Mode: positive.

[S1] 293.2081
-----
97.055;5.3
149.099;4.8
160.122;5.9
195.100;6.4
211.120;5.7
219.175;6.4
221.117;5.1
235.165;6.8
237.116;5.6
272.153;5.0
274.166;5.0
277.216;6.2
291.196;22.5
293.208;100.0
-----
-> Formula: undetermined. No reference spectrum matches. RT = 342 s

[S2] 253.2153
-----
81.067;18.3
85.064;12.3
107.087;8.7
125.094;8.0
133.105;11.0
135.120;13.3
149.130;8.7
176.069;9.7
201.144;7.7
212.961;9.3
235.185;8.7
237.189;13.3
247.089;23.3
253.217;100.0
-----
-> Tentative composition C16H29O2+. A better scan would help confirm this. RT = 343 s

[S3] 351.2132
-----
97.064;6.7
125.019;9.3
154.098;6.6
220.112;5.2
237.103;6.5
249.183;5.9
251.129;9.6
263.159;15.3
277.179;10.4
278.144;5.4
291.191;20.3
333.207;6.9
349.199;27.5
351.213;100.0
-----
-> Neutral losses: C2H4O2 to 291.191. Formula: undetermined. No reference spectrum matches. RT = 344 s

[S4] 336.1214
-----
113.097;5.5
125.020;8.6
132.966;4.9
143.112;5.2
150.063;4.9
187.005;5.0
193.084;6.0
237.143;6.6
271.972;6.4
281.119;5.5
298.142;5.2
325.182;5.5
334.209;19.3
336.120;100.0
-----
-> Fragments with one fitting formula: 113.097 C7H13O+. Formula: undetermined. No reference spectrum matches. RT = 344 s

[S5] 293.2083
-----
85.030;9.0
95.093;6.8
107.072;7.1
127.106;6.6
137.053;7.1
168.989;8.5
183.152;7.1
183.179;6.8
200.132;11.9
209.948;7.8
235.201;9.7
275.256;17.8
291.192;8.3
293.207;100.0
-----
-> Tentative composition C16H30NaO3+. This ion alone may not settle the call. RT = 344 s

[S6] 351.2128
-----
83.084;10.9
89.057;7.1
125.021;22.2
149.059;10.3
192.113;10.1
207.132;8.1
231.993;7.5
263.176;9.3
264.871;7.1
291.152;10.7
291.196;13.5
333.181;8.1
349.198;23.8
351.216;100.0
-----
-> Fragments with one fitting formula: 83.084 C6H11+. Formula: undetermined. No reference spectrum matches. RT = 345 s

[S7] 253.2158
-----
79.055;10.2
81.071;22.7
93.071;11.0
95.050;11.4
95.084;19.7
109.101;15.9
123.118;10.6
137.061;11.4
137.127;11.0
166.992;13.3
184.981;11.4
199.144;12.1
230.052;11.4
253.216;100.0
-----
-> Tentative composition C16H29O2+. RT = 345 s

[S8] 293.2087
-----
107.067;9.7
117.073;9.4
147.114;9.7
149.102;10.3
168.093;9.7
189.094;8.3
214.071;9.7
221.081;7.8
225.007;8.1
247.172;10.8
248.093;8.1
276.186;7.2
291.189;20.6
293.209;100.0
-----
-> Tentative composition C16H30NaO3+. This ion alone may not settle the call. RT = 346 s

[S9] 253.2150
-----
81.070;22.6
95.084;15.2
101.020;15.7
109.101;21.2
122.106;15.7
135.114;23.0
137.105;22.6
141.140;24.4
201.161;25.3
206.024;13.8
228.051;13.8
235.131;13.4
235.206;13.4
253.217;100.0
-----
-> Tentative composition C16H29O2+. Much of the strong signal is not assigned to this ion. RT = 346 s

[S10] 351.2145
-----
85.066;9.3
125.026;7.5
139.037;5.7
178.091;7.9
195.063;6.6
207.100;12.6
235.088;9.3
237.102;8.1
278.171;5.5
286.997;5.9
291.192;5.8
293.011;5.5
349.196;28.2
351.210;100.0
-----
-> Neutral losses: C2H4O2 to 291.192. Fragments with one fitting formula: 85.066 C5H9O+. Formula: undetermined. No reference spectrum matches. RT = 348 s

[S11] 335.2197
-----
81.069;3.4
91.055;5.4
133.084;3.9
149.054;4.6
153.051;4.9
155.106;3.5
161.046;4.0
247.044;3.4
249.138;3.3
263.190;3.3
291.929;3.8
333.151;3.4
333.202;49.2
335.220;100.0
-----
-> Tentative composition C20H31O4+. A better scan would help confirm this. RT = 349 s

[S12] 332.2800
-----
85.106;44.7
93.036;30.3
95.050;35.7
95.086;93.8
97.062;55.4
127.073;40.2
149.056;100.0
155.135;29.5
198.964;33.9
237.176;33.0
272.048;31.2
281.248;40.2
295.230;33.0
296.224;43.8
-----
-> Ion formula C18H38NO4+; adduct and structure open. A better scan would help confirm this. Much of the strong signal is not assigned to this ion. RT = 351 s

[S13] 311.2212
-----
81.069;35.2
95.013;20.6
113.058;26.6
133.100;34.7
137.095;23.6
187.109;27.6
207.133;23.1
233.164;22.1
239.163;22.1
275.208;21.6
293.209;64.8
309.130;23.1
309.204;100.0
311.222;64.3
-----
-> Ion formula C18H31O4+; adduct and structure open. RT = 352 s

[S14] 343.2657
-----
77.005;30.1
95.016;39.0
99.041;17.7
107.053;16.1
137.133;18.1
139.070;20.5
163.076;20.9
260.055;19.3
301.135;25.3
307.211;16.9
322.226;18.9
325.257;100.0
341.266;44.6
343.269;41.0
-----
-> Ion formula C23H35O2+; adduct and structure open. A better scan would help confirm this. Much of the strong signal is not assigned to this ion. RT = 352 s

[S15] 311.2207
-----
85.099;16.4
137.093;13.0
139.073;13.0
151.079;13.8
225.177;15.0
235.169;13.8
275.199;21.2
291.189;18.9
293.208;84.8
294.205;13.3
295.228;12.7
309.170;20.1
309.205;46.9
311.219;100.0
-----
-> C18H31O4+; most likely C18H30O4 as [M+H]+. No structure assigned. RT = 354 s

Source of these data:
Instrument: maXis
Run type: blank
Study: CalTech murine model autism study
Accession: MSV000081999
